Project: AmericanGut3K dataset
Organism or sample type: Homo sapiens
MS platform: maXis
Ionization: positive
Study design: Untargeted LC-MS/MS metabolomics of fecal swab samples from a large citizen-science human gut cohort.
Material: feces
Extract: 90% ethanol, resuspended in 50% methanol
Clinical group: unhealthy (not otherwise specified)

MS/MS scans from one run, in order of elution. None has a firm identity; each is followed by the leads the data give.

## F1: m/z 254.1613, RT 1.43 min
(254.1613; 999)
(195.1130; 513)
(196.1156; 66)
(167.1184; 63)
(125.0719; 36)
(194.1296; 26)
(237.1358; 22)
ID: Tentatively Verpacamide A, NC(N)=NCCCC1NC(=O)C2CCCN2C1=O or a related isomer (C11H19N5O2, [M+H]+). (p = 0.59).
Assigned peaks: m/z 254.1613 C11H20N5O2+ (precursor); m/z 195.1130 C10H15N2O2+ (loss of CH5N3); m/z 194.1296 C10H16N3O+ (loss of CH4N2O); m/z 167.1184 C9H15N2O+ (loss of C2H5N3O)
Possible structures for C11H19N5O2 [M+H]+ (probability): Verpacamide A, NC(N)=NCCCC1NC(=O)C2CCCN2C1=O (59%); none of these (41%)

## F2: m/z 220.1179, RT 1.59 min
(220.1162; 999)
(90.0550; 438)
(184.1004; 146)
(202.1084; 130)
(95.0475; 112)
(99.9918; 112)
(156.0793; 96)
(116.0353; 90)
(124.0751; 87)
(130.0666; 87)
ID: Ion formula C9H18NO5+; adduct and structure open. This scan alone may not settle the call.

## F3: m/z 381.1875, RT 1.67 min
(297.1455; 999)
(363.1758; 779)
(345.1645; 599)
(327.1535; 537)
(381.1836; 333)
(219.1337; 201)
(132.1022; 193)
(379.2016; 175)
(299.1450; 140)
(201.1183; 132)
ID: Precursor loses H2O to 363.1758, 2 H2O to 345.1645, C6H10O5 to 219.1337. By mass alone: 132.1022 C6H14NO2+. Ranked ion formulas (unconfirmed): C16H33N2O4S2+, score 0.31. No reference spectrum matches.

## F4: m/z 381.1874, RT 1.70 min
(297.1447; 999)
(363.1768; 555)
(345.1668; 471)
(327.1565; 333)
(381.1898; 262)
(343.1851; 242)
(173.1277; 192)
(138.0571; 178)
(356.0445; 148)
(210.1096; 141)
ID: Precursor loses H2O to 363.1768, 2 H2O to 345.1668, 3 H2O to 327.1565. Ranked ion formulas (unconfirmed): C15H29N2O9+, score 0.32. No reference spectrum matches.

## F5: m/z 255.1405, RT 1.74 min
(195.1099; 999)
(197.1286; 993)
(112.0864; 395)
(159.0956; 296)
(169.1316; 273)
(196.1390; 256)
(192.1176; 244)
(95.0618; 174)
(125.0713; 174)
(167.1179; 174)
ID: By mass alone: 112.0864 C5H10N3+. No confident formula. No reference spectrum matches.

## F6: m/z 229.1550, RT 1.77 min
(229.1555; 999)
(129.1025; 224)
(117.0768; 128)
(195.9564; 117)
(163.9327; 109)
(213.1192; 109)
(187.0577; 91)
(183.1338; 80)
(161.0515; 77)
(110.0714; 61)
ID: Ion formula C11H21N2O3+; adduct and structure open. This scan alone may not settle the call.

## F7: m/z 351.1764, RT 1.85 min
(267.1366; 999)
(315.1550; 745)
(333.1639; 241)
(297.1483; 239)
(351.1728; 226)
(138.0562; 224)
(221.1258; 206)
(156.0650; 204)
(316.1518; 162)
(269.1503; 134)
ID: Tentative composition C14H27N2O8+. This scan alone may not settle the call.

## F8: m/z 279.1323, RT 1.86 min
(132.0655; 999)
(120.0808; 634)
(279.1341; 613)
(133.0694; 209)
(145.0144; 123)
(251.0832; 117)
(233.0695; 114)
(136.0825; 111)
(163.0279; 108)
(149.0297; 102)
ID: Tentatively tyrosyl-proline, NC(Cc1ccc(O)cc1)C(=O)N1CCCC1C(=O)O or a related isomer (C14H18N2O4, [M+H]+). This scan alone may not settle the call. (p = 0.68).
Assigned peaks: m/z 279.1341 C14H19N2O4+ (precursor); m/z 132.0655 C5H10NO3+; m/z 120.0808 C8H10N+
Possible structures for C14H18N2O4 [M+H]+ (probability): tyrosyl-proline, NC(Cc1ccc(O)cc1)C(=O)N1CCCC1C(=O)O (31%); none of these (69%)

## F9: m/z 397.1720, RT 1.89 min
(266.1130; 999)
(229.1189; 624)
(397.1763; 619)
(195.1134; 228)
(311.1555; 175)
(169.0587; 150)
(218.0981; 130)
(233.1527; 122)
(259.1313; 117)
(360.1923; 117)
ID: No confident formula. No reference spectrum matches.

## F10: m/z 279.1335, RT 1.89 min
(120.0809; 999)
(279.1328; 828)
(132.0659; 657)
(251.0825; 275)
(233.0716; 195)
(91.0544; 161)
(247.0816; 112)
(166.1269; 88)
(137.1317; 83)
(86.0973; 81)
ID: Tentative composition C14H19N2O4+. Likely class: Carboxylic acids and derivatives. (p = 0.58).
Assigned peaks: m/z 279.1328 C14H19N2O4+ (precursor); m/z 137.1317 C10H17+; m/z 132.0659 C5H10NO3+; m/z 120.0809 C8H10N+; m/z 91.0544 C7H7+; m/z 86.0973 C5H12N+
Possible structures for C14H18N2O4 [M+H]+ (probability): NC(Cc1ccccc1)C(=O)N1CC(O)CC1C(=O)O (43%); none of these (57%)

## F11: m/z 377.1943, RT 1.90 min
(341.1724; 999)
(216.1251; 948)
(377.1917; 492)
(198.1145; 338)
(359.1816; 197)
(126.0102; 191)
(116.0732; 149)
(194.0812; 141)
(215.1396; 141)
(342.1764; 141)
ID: Precursor loses H2O to 359.1816, 2 H2O to 341.1724, C6H10O5 to 215.1396. No confident formula. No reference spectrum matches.

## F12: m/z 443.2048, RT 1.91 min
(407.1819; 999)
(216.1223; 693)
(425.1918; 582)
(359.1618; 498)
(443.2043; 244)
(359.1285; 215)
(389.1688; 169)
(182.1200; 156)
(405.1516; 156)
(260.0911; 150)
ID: C20H31N2O9+; most likely C20H30N2O9 as [M+H]+. No structure assigned. This scan alone may not settle the call. (p = 0.72).
Assigned peaks: m/z 443.2043 C20H31N2O9+ (precursor); m/z 425.1918 C20H29N2O8+ (loss of H2O); m/z 407.1819 C20H27N2O7+ (loss of 2 H2O); m/z 389.1688 C20H25N2O6+ (loss of 3 H2O); m/z 216.1223 C10H18NO4+
Possible structures for C20H30N2O9 [M+H]+ (probability): CC(C)C(NCC1(O)OCC(O)C(O)C1O)C(=O)NC(Cc1ccc(O)cc1)C(=O)O (12%); CC(C)C(NCC(=O)C(O)C(O)C(O)CO)C(=O)NC(Cc1ccc(O)cc1)C(=O)O (in silico) (6%); none of these (82%)

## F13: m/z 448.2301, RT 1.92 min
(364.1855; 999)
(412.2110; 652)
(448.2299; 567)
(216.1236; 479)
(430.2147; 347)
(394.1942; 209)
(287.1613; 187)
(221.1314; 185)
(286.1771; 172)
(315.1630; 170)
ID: Precursor loses C6H10O5 to 286.1771. No confident formula. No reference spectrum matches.

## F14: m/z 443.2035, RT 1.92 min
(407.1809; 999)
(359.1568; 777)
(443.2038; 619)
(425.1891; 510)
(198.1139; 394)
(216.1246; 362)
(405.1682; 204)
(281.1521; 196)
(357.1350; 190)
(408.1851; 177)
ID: C20H31N2O9+; most likely C20H30N2O9 as [M+H]+. No structure assigned. (p = 0.72).
Assigned peaks: m/z 443.2038 C20H31N2O9+ (precursor); m/z 425.1891 C20H29N2O8+ (loss of H2O); m/z 407.1809 C20H27N2O7+ (loss of 2 H2O); m/z 359.1568 C16H25NO8+•; m/z 281.1521 C19H21O2+; m/z 216.1246 C13H16N2O+•; m/z 198.1139 C13H14N2+•
Possible structures for C20H30N2O9 [M+H]+ (probability): CC(C)C(NCC1(O)OCC(O)C(O)C1O)C(=O)NC(Cc1ccc(O)cc1)C(=O)O (17%); CC(C)C(NCC(=O)C(O)C(O)C(O)CO)C(=O)NC(Cc1ccc(O)cc1)C(=O)O (in silico) (8%); none of these (75%)

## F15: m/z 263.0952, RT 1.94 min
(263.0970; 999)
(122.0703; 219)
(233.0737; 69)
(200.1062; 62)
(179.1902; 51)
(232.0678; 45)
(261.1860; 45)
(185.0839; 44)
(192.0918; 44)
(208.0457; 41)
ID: Tentative composition C12H15N4OS+. This scan alone may not settle the call.

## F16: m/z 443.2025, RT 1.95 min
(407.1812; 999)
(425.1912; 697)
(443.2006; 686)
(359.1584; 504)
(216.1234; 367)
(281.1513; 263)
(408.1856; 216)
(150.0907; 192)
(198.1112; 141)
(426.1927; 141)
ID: C20H31N2O9+; most likely C20H30N2O9 as [M+H]+. No structure assigned. (p = 0.76).
Assigned peaks: m/z 443.2006 C20H31N2O9+ (precursor); m/z 425.1912 C20H29N2O8+ (loss of H2O); m/z 407.1812 C20H27N2O7+ (loss of 2 H2O); m/z 359.1584 C19H23N2O5+ (loss of CH8O4); m/z 281.1513 C19H21O2+; m/z 216.1234 C10H18NO4+; m/z 198.1112 C10H16NO3+; m/z 150.0907 C9H12NO+
Possible structures for C20H30N2O9 [M+H]+ (probability): CC(C)C(NCC1(O)OCC(O)C(O)C1O)C(=O)NC(Cc1ccc(O)cc1)C(=O)O (17%); CC(C)C(NCC(=O)C(O)C(O)C(O)CO)C(=O)NC(Cc1ccc(O)cc1)C(=O)O (in silico) (8%); none of these (75%)

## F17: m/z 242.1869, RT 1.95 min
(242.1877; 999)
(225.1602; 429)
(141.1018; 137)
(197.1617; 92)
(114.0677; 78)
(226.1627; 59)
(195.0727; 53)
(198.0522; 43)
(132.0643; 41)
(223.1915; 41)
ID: Precursor loses NH3 to 225.1602. Ranked ion formulas (unconfirmed): C12H24N3O2+, score 0.45. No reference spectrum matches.

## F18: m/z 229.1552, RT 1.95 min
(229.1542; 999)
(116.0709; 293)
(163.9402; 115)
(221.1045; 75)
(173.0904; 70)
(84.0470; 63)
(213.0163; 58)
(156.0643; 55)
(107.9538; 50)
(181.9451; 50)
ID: Ion formula C11H21N2O3+; adduct and structure open. This scan alone may not settle the call.

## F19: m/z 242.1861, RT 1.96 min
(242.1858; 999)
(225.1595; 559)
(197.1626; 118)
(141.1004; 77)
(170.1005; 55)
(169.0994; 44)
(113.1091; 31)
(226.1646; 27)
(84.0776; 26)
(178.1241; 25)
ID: C12H24N3O2+; most likely C12H23N3O2 as [M+H]+. No structure assigned. This scan alone may not settle the call. (p = 0.71).
Assigned peaks: m/z 242.1858 C12H24N3O2+ (precursor); m/z 225.1595 C12H21N2O2+ (loss of NH3)

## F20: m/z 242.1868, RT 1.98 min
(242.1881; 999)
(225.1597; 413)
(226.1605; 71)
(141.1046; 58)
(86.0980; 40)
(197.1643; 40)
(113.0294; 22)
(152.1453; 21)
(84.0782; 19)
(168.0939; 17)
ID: Precursor loses NH3 to 225.1597. Ranked ion formulas (unconfirmed): C12H24N3O2+, score 0.83. The first would be C12H23N3O2 as [M+H]+. Assuming C12H24N3O2+: fragment formulas: 225.1597 C12H21N2O2+, 197.1643 C11H21N2O+. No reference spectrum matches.

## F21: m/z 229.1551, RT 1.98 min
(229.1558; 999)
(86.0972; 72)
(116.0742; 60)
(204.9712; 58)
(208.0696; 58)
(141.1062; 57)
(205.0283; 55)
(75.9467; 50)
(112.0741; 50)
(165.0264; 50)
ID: Tentative composition C11H21N2O3+. This scan alone may not settle the call.

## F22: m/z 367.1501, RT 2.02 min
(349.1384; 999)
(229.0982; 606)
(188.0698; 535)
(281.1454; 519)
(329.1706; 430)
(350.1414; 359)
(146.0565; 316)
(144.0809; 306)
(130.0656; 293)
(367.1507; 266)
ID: Tentative composition C17H23N2O7+. (p = 0.80).
Assigned peaks: m/z 367.1507 C17H23N2O7+ (precursor); m/z 349.1384 C17H21N2O6+ (loss of H2O); m/z 229.0982 C13H13N2O2+; m/z 188.0698 C11H10NO2+; m/z 144.0809 C10H10N+; m/z 130.0656 C9H8N+
Possible structures for C17H22N2O7 [M+H]+ (probability): O=C(O)C(Cc1c[nH]c2ccccc12)NCC(=O)C(O)C(O)C(O)CO (20%); N-(1-Deoxy-1-fructosyl)tryptophan, O=C(O)C(Cc1c[nH]c2ccccc12)NCC1(O)OC(CO)C(O)C1O (19%); O=C(O)C(Cc1c[nH]c2ccccc12)NCC1(O)OCC(O)C(O)C1O (5%); O=C(O)C(Cc1c[nH]c2ccccc12)NC1(CO)OCC(O)C(O)C1O (4%); O=C(O)C(Cc1c[nH]c2ccccc12)NC1OC(CO)C(O)C(O)C1O (3%); none of these (49%)

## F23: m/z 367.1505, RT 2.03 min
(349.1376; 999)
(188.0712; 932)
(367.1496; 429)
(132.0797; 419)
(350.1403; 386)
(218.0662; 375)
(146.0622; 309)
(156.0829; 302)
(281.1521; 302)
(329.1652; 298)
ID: Tentative composition C17H23N2O7+. This scan alone may not settle the call. (p = 0.79).
Assigned peaks: m/z 349.1376 C17H21N2O6+ (loss of H2O); m/z 218.0662 C8H12NO6+; m/z 188.0712 C11H10NO2+; m/z 132.0797 C9H10N+
Possible structures for C17H22N2O7 [M+H]+ (probability): O=C(O)C(Cc1c[nH]c2ccccc12)NCC(=O)C(O)C(O)C(O)CO (15%); N-(1-Deoxy-1-fructosyl)tryptophan, O=C(O)C(Cc1c[nH]c2ccccc12)NCC1(O)OC(CO)C(O)C1O (14%); O=C(O)C(Cc1c[nH]c2ccccc12)NCC1(O)OCC(O)C(O)C1O (4%); O=C(O)C(Cc1c[nH]c2ccccc12)NC1(CO)OCC(O)C(O)C1O (3%); O=C(O)C(Cc1c[nH]c2ccccc12)NC1OC(CO)C(O)C(O)C1O (3%); none of these (61%)

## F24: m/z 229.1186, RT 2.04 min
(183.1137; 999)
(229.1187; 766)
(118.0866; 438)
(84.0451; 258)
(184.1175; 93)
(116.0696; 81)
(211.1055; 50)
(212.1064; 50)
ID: Ion formula C10H17N2O4+; adduct and structure open. This scan alone may not settle the call.

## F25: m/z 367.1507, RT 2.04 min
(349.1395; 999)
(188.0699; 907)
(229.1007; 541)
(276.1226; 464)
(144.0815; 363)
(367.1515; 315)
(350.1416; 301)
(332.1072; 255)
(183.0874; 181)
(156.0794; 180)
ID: Tentative composition C17H23N2O7+. This scan alone may not settle the call.

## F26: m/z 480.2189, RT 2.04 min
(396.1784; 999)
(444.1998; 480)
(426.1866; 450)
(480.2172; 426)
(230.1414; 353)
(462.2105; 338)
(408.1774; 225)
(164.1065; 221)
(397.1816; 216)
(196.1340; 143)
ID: C19H34N3O11+; most likely C19H33N3O11 as [M+H]+. No structure assigned.

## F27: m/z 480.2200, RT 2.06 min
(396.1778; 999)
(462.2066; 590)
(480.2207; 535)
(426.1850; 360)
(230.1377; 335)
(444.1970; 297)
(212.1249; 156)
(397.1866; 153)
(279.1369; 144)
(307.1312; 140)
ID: C19H34N3O11+; most likely C19H33N3O11 as [M+H]+. No structure assigned. This scan alone may not settle the call. (p = 0.74).
Assigned peaks: m/z 480.2207 C19H34N3O11+ (precursor); m/z 462.2066 C19H32N3O10+ (loss of H2O); m/z 444.1970 C19H30N3O9+ (loss of 2 H2O); m/z 426.1850 C19H28N3O8+ (loss of 3 H2O); m/z 396.1778 C18H26N3O7+ (loss of CH8O4); m/z 230.1377 C11H20NO4+; m/z 212.1249 C6H18N3O5+

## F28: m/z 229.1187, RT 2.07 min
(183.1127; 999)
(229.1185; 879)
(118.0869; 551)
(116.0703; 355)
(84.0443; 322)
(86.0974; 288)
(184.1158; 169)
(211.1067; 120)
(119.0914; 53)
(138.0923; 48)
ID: Tentatively Pyroglutamylvaline, CC(C)C(NC(=O)C1CCC(=O)N1)C(=O)O or a related isomer (C10H16N2O4, [M+H]+). (p = 0.60).
Assigned peaks: m/z 229.1185 C10H17N2O4+ (precursor); m/z 211.1067 C10H15N2O3+ (loss of H2O); m/z 183.1127 C9H15N2O2+ (loss of CH2O2); m/z 118.0869 C5H12NO2+; m/z 116.0703 C5H10NO2+; m/z 84.0443 C4H6NO+
Possible structures for C10H16N2O4 [M+H]+ (probability): Pyroglutamylvaline, CC(C)C(NC(=O)C1CCC(=O)N1)C(=O)O (60%); 3-(3,6-dioxo-5-propan-2-ylpiperazin-2-yl)propanoic acid, CC(C)C1NC(=O)C(CCC(=O)O)NC1=O (4%); none of these (36%)

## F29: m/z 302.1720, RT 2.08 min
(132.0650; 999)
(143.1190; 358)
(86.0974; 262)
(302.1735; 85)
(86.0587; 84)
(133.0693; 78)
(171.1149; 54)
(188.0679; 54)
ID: Tentative composition C13H24N3O5+. This scan alone may not settle the call. (p = 0.65).
Assigned peaks: m/z 302.1735 C13H24N3O5+ (precursor); m/z 132.0650 C5H10NO3+
Possible structures for C13H23N3O5 [M+H]+ (probability): CC(C)CC(NC(=O)CN)C(=O)N1CC(O)CC1C(=O)O (12%); none of these (88%)

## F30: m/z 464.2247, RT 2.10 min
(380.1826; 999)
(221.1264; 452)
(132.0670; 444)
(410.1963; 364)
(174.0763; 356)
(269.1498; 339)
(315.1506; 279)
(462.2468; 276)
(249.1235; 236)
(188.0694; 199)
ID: C19H34N3O10+; most likely C19H33N3O10 as [M+H]+. No structure assigned. This scan alone may not settle the call. (p = 0.71).
Assigned peaks: m/z 380.1826 C18H26N3O6+ (loss of CH8O4); m/z 269.1498 C13H21N2O4+; m/z 249.1235 C13H17N2O3+; m/z 188.0694 C11H10NO2+; m/z 174.0763 C7H12NO4+; m/z 132.0670 C8H8N2+•

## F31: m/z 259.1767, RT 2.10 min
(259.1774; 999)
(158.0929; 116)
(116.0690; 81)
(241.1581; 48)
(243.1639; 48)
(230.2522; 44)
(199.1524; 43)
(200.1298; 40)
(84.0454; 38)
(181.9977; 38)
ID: Ion formula C11H23N4O3+; adduct and structure open. This scan alone may not settle the call.

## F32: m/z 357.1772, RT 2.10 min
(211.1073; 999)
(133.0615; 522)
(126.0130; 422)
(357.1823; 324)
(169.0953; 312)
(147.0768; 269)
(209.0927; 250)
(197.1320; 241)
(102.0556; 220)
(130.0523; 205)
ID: C15H25N4O6+; most likely C15H24N4O6 as [M+H]+. No structure assigned. This scan alone may not settle the call. (p = 0.86).
Assigned peaks: m/z 211.1073 C10H15N2O3+; m/z 209.0927 C10H13N2O3+; m/z 147.0768 C5H11N2O3+; m/z 133.0615 C4H9N2O3+; m/z 130.0523 C8H6N2+•; m/z 102.0556 C4H8NO2+
Possible structures for C15H24N4O6 [M+H]+ (probability): CC(C)CC1NC(=O)C(CC(=O)NC(CCC(N)=O)C(=O)O)NC1=O (in silico) (10%); none of these (90%)

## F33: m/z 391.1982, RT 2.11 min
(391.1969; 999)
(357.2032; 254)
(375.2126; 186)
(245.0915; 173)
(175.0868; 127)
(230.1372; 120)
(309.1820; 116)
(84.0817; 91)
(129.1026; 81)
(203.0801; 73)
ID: C19H27N4O5+; most likely C19H26N4O5 as [M+H]+. No structure assigned. (p = 0.76).
Assigned peaks: m/z 391.1969 C19H27N4O5+ (precursor); m/z 309.1820 C16H25N2O4+ (loss of C3H2N2O); m/z 245.0915 C13H13N2O3+; m/z 230.1372 C11H20NO4+; m/z 203.0801 C11H11N2O2+; m/z 175.0868 C10H11N2O+; m/z 129.1026 C6H13N2O+
Possible structures for C19H26N4O5 [M+H]+ (probability): NCCCCC(NC(=O)CC1NC(=O)C(Cc2ccccc2)NC1=O)C(=O)O (in silico) (15%); none of these (85%)

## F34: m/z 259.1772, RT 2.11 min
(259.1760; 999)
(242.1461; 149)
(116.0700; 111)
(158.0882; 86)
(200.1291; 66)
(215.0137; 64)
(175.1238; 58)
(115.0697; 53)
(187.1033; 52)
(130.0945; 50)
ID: Tentative composition C11H23N4O3+. This scan alone may not settle the call.
